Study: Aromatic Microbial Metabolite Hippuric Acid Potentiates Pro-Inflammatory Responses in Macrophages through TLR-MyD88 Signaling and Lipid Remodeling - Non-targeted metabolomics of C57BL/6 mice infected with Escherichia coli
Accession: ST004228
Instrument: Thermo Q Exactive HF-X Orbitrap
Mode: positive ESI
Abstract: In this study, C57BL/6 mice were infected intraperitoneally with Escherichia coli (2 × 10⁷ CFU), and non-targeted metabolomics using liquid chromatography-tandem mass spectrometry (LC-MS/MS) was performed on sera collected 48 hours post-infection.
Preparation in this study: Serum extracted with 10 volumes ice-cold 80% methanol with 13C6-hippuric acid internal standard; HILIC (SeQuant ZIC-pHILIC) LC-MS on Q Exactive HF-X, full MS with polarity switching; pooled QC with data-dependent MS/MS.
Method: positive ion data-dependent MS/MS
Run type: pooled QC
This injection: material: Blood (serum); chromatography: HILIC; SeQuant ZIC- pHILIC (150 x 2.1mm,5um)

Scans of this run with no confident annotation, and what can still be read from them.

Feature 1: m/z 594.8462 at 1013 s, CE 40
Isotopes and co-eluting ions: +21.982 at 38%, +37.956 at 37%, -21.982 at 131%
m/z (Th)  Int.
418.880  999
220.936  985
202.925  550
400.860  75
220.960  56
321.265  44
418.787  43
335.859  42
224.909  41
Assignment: Reads as inorganic or metal-containing ion.

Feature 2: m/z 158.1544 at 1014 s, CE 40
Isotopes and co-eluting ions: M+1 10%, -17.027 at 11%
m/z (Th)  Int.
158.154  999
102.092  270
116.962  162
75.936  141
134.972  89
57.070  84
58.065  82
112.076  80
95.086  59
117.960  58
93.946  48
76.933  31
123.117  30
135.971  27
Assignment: Ion formula probably C9H20NO+.

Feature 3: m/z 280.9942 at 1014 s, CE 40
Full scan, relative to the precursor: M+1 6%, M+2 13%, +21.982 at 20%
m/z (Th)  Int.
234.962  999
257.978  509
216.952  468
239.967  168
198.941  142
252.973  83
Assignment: Reads as inorganic or metal-containing ion.

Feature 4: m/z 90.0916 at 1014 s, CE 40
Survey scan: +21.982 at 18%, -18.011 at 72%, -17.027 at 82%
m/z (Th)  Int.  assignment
72.081  999  C4H10N+
90.091  535  precursor
63.113  55
Assignment: C4H12NO+; most likely C4H11NO as [M+H]+. No structure assigned. This scan alone may not settle the call.
Possible structures for C4H11NO [M+H]+ (probability): Dimethylethanolamine, CN(C)CCO (0.37) | 2-(ethylamino)ethanol, CCNCCO (0.09) | N-methylpropan-1-amine oxide, CCC[NH+](C)[O-] (0.05) | something else (0.49)

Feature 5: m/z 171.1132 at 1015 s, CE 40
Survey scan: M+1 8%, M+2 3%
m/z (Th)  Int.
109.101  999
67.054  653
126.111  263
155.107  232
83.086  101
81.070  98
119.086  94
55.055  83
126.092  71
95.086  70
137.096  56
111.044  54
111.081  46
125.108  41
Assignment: The ion is C8H15N2O2+.

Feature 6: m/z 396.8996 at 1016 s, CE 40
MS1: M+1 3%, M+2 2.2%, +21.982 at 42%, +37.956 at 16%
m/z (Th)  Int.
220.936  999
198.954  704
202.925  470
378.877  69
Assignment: Reads as inorganic or metal-containing ion.

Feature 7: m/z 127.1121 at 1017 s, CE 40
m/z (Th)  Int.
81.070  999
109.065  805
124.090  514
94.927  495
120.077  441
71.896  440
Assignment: The ion is C8H15O+. The spectrum may be mixed.

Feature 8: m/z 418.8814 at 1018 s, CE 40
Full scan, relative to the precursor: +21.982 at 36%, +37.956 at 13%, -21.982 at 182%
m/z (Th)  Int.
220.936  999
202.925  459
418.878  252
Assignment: Reads as inorganic or metal-containing ion.

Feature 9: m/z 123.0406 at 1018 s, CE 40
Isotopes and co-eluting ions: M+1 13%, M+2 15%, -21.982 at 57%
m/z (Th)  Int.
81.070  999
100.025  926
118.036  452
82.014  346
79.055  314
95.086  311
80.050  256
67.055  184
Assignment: Likely magnesium adduct ion: MgC4H7N2O+.

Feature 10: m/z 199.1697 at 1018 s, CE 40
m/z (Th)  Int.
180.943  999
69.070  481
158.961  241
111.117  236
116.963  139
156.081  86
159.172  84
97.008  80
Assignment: The ion is C12H23O2+. The spectrum may be mixed.

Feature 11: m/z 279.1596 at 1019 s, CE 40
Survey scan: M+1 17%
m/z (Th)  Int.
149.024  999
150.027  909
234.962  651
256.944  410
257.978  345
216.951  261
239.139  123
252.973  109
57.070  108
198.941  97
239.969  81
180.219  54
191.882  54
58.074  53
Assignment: The ion is C16H23O4+. Much of the strong signal is not assigned to this ion.

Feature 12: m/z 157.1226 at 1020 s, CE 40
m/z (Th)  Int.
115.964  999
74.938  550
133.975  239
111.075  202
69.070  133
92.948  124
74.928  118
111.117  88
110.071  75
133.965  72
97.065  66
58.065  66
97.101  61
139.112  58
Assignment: By mass alone: 139.112 C9H15O+, 111.117 C8H15+, 97.101 C7H13+, 97.065 C6H9O+, 69.070 C5H9+. The spectrum may be mixed.

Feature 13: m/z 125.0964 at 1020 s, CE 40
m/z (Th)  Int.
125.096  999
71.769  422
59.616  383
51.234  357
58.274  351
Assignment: Ion formula probably C8H13O+. This ion alone may not settle the call. The spectrum may be mixed.

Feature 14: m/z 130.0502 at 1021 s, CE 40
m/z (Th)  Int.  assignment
84.044  999  C4H6NO+
57.070  420
74.096  286
73.956  243
Assignment: The ion is C5H8NO3+. The spectrum may be mixed.
Possible structures (probability): glutamic acid, NC(CCC(=O)O)C(=O)O as [M+H-H2O]+ (0.30) | Pyroglutamic acid, O=C1CCC(C(=O)O)N1 as [M+H]+ (0.07) | (3-methyl-4-oxoazetidin-2-yl) formate, CC1C(=O)NC1OC=O as [M+H]+ (0.03) | something else (0.60)

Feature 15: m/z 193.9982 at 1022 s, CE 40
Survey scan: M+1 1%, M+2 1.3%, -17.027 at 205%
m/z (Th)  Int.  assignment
176.972  999  CH7O6P2+
158.961  569  CH5O5P2+
72.081  250
98.984  166
123.011  109
71.073  53
Assignment: Likely Medronic acid, O=P(O)(O)CP(=O)(O)O (CH6O6P2, [M+NH4]+). Class: Organic phosphonic acids and derivatives.
Possible structures for CH6O6P2 [M+NH4]+ (probability): Medronic acid, O=P(O)(O)CP(=O)(O)O (0.80) | something else (0.20)
